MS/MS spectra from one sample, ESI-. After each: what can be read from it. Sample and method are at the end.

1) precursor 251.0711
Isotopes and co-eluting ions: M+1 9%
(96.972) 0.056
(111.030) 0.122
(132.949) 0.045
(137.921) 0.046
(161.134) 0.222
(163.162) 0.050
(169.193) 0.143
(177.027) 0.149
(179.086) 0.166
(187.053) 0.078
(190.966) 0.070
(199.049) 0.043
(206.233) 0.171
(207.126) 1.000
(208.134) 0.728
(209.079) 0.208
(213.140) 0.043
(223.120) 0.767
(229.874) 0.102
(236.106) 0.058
Ion formula C16H11O3-; adduct and structure open. A better scan would help confirm this. RT 4557 s. CE 35.

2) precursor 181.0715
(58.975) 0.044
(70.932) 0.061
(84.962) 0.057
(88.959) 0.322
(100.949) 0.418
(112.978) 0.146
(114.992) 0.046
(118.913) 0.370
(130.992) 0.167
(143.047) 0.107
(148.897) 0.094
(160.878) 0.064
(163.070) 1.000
Ion formula probably C6H13O6-. A better scan would help confirm this. Some main peaks are unassigned, so the spectrum may be mixed. The spectrum may be mixed. RT 4507 s. CE 35.

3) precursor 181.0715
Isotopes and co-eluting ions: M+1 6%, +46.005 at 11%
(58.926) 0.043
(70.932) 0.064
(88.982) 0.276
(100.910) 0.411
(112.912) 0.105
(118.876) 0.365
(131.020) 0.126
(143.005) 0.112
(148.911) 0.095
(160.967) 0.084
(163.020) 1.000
Ion formula probably C6H13O6-. Some main peaks are unassigned, so the spectrum may be mixed. RT 4538 s. CE 35.

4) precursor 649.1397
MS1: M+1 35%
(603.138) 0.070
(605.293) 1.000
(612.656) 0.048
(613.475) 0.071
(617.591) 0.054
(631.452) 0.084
Ion formula probably C29H29O17-. A better scan would help confirm this. Some main peaks are unassigned, so the spectrum may be mixed. RT 4492 s. CE 35.

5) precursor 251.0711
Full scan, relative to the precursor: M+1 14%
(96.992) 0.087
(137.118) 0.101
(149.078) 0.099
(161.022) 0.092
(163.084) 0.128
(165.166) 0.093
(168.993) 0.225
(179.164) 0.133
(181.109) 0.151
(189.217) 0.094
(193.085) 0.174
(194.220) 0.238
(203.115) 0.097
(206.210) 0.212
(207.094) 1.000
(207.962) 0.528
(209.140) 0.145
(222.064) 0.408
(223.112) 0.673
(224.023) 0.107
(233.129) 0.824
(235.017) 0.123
Ion formula C16H11O3-; adduct and structure open. A better scan would help confirm this. RT 4555 s. CE 35.

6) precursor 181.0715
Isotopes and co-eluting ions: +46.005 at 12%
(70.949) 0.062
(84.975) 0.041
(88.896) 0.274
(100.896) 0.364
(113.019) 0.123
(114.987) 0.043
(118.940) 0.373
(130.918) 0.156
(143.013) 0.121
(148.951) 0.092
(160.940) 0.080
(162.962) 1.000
Ion formula probably C6H13O6-. A better scan would help confirm this. Some main peaks are unassigned, so the spectrum may be mixed. RT 4563 s. CE 35.

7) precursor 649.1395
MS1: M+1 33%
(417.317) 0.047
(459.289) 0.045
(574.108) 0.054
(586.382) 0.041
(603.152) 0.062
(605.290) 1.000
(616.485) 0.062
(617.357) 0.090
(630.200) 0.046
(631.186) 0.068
Ion formula probably C29H29O17-. A better scan would help confirm this. Some main peaks are unassigned, so the spectrum may be mixed. RT 4489 s. CE 35.

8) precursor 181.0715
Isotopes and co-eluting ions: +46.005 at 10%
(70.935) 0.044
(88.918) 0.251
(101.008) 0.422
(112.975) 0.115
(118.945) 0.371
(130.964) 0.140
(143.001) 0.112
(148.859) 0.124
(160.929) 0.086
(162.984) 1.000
Ion formula probably C6H13O6-. A better scan would help confirm this. Some main peaks are unassigned, so the spectrum may be mixed. RT 4484 s. CE 35.

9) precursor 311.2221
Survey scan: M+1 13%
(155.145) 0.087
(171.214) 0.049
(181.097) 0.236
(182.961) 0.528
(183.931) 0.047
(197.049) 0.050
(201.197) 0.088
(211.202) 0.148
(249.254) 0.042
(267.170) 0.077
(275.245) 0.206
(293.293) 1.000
Ion formula probably C18H31O4-. Some main peaks are unassigned, so the spectrum may be mixed. RT 4483 s. CE 35.

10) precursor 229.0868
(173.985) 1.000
Ion formula C14H13O3-; adduct and structure open. A better scan would help confirm this. Some main peaks are unassigned, so the spectrum may be mixed. RT 4528 s. CE 35.

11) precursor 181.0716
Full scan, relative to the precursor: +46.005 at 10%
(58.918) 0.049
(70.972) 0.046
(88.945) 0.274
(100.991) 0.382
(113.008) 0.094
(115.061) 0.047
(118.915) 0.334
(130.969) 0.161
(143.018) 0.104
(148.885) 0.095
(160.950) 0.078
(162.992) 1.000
Ion formula probably C6H13O6-. Some main peaks are unassigned, so the spectrum may be mixed. RT 4543 s. CE 35.

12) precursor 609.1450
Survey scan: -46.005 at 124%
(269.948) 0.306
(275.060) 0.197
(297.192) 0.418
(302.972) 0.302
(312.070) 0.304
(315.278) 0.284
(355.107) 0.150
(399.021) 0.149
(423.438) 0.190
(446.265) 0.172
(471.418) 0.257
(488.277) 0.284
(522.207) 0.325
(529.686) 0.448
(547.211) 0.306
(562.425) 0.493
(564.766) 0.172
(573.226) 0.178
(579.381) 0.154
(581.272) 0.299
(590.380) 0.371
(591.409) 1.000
Ion formula probably C27H29O16-. Some main peaks are unassigned, so the spectrum may be mixed. RT 4457 s. CE 35.

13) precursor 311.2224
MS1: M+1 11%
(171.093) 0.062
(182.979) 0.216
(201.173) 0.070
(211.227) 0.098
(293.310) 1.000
Ion formula probably C18H31O4-. Some main peaks are unassigned, so the spectrum may be mixed. RT 4530 s. CE 35.

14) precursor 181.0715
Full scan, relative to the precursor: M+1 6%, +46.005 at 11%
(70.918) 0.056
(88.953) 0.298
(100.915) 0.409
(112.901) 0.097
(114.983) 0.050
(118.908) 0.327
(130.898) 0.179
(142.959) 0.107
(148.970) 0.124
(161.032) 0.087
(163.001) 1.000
Ion formula probably C6H13O6-. Some main peaks are unassigned, so the spectrum may be mixed. RT 4565 s. CE 35.

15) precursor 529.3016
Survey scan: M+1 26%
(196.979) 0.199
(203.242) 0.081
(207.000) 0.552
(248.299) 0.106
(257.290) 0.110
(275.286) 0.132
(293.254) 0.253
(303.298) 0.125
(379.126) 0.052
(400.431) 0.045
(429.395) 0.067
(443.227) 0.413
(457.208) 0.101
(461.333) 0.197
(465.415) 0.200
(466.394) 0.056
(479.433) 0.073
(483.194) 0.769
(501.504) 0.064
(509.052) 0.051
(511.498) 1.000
Ion formula probably C27H45O10-. Some main peaks are unassigned, so the spectrum may be mixed. RT 4560 s. CE 35.

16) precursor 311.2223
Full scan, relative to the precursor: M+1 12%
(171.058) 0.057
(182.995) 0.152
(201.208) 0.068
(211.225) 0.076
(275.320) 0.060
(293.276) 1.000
Ion formula probably C18H31O4-. Some main peaks are unassigned, so the spectrum may be mixed. RT 4533 s. CE 35.

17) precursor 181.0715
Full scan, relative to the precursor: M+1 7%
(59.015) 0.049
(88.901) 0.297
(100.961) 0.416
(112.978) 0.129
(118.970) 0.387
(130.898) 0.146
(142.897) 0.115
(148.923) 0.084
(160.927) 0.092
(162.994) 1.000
Ion formula probably C6H13O6-. Some main peaks are unassigned, so the spectrum may be mixed. RT 4481 s. CE 35.

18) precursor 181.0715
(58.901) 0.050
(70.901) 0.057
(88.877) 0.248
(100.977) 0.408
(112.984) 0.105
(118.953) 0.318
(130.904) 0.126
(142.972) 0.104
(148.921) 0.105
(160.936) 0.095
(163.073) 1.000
Ion formula probably C6H13O6-. Some main peaks are unassigned, so the spectrum may be mixed. The spectrum may be mixed. RT 4512 s. CE 35.

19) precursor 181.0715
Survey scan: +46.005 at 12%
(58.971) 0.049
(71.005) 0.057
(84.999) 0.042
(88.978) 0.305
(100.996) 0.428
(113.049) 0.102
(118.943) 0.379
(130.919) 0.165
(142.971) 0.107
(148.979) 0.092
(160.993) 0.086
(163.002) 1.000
Ion formula probably C6H13O6-. A better scan would help confirm this. Some main peaks are unassigned, so the spectrum may be mixed. RT 4535 s. CE 35.

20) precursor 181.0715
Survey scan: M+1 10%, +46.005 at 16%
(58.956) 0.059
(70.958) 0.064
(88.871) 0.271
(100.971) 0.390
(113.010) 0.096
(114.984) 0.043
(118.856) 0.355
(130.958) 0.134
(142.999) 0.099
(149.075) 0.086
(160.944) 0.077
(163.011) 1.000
Ion formula probably C6H13O6-. A better scan would help confirm this. Some main peaks are unassigned, so the spectrum may be mixed. RT 4458 s. CE 35.

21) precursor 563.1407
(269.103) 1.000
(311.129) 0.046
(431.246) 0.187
Ion C26H27O14-, likely [M-H]- of C26H28O14; structure open. A better scan would help confirm this. Estimated probability 0.75. The spectrum may be mixed. RT 4457 s. CE 35.
Structure candidates for C26H28O14 [M-H]-, most likely first: Apiin, O=c1cc(-c2ccc(O)cc2)oc2cc(OC3OC(CO)C(O)C(O)C3OC3OCC(O)(CO)C3O)cc(O)c12, p=0.23; O=c1cc(-c2ccc(O)cc2)oc2cc(OC3OC(CO)C(OC4OCC(O)(CO)C4O)C(O)C3O)cc(O)c12, p=0.06; O=c1cc(-c2ccc(OC3OC(CO)C(OC4OC(CO)C(O)C4O)C(O)C3O)cc2)oc2cc(O)cc(O)c12, p=0.06; lucidin 3-O-beta-primveroside, O=C1c2ccccc2C(=O)c2c1cc(OC1OC(COC3OCC(O)C(O)C3O)C(O)C(O)C1O)c(CO)c2O, p=0.05; O=c1cc(-c2ccc(O)cc2)oc2cc(OC3OC(CO)C(O)C(O)C3OC3OCC(O)C(O)C3O)cc(O)c12, p=0.04; none of these, p=0.56
Assigned peaks: 269.103 C13H17O6-; 311.129 C19H19O4-

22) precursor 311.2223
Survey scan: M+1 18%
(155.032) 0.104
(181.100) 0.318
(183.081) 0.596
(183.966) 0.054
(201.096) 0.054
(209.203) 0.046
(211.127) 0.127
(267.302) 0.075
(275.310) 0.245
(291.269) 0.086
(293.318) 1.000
Ion formula probably C18H31O4-. Some main peaks are unassigned, so the spectrum may be mixed. RT 4480 s. CE 35.

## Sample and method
Listed for the study as a whole: Petroselinum crispum, blank sample
Instrument: LTQ-FT (Thermo Fisher Scientific)
Sample metadata: treatment: cultivation shelf grown, 15N labeled; tissue: shoot; cultivar: Paramount
Project: LC-MS analysis of parsley
